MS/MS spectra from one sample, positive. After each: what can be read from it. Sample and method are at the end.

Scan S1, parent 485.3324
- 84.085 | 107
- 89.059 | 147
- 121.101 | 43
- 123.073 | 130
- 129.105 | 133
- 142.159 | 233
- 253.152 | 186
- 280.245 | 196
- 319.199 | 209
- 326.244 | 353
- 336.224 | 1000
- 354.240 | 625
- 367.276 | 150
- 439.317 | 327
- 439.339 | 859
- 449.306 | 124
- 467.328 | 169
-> Tentative composition C24H45N4O6+. This scan alone may not settle the call. (p = 0.78). Eluted at 6.4 min.
Peak formulas, by exact mass: 326.244: C17H32N3O3+; 319.199: C13H27N4O5+; 142.159: C9H20N+; 121.101: C9H13+

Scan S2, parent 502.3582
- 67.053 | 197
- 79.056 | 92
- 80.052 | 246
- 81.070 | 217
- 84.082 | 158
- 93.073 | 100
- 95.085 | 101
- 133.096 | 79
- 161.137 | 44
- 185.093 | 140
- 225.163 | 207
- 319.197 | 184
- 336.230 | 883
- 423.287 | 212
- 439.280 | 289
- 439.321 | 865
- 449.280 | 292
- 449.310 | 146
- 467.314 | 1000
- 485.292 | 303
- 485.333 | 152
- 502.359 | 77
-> Mass differences fit NH3 to 485.333. Low-mass fragments fit 133.096 C5H13N2O2+, 81.070 C6H9+. Eluted at 6.4 min.

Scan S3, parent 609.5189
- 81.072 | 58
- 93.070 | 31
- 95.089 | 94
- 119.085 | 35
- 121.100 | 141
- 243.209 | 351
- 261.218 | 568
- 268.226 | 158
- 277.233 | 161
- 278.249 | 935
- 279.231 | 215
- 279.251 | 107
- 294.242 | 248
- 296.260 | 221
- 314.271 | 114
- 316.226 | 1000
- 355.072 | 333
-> Tentative composition C36H69N2O5+. This ion alone may not settle the call. (p = 0.65). Eluted at 6.4 min.
Peak formulas, by exact mass: 316.226: C20H30NO2+; 314.271: C18H36NO3+; 296.260: C18H34NO2+; 294.242: C18H32NO2+; 279.231: C18H31O2+; 278.249: C18H32NO+; 268.226: C16H30NO2+; 261.218: C13H29N2O3+

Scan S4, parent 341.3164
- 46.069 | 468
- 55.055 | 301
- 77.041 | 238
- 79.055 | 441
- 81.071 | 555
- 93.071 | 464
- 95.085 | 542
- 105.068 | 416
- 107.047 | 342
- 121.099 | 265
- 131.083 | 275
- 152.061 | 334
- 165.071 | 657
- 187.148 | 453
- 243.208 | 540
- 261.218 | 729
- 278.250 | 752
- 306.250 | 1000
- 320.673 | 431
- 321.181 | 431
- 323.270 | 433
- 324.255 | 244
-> Low-mass fragments fit 95.085 C7H11+, 81.071 C6H9+, 55.055 C4H7+. Eluted at 6.4 min.

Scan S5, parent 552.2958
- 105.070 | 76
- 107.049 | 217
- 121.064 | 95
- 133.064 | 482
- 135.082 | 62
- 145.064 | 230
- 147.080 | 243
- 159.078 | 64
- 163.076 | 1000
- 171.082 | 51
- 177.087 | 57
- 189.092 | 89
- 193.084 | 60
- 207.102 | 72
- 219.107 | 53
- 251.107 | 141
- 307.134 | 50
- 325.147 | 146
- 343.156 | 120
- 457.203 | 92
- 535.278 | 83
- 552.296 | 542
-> Tentative composition C32H42NO7+. (p = 0.80). Eluted at 6.4 min.
Peak formulas, by exact mass: 552.296: C32H42NO7+ precursor; 457.203: C29H29O5+ (loss of C3H13NO2); 343.156: C20H23O5+; 307.134: C20H19O3+; 251.107: C17H15O2+; 207.102: C12H15O3+; 189.092: C12H13O2+; 171.082: C12H11O+; 163.076: C10H11O2+; 147.080: C10H11O+; 145.064: C10H9O+; 135.082: C9H11O+; 133.064: C9H9O+; 121.064: C8H9O+; 107.049: C7H7O+; 105.070: C8H9+

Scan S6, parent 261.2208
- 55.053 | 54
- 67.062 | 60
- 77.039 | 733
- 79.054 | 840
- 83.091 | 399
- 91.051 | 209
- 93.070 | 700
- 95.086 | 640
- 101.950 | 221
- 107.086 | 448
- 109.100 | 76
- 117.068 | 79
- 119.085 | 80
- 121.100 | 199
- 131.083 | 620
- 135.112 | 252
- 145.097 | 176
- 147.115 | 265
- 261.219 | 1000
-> Tentative formulas, best first: C18H29O+ (48% of fragment height). Assuming C18H29O+: fragments: 119.085 C9H11+, 107.086 C8H11+, 95.086 C7H11+, 93.070 C7H9+, 79.054 C6H7+, 77.039 C6H5+, 55.053 C4H7+. Eluted at 6.4 min.

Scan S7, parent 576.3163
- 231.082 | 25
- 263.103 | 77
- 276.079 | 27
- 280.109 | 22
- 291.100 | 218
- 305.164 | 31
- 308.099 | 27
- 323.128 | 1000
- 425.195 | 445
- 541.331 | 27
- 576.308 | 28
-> Tentative composition C31H46NO9+. Much of the strong signal is not assigned to this ion. Eluted at 6.4 min.

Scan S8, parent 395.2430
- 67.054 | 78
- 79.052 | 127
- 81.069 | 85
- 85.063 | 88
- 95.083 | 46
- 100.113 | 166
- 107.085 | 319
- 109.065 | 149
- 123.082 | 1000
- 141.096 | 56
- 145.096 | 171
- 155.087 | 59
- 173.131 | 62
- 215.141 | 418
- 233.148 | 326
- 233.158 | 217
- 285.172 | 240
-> Low-mass fragments fit 145.096 C6H13N2O2+, 123.082 C8H11O+, 107.085 C8H11+, 100.113 C6H14N+. Eluted at 6.4 min.

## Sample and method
Source given for the study: unidentified soil organisms
Mass spectrometer: TripleTOF 5600
Study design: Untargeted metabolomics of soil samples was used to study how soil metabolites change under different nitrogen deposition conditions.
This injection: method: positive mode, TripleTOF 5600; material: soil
Dataset: Nitrogen deposition soil samples
Accession: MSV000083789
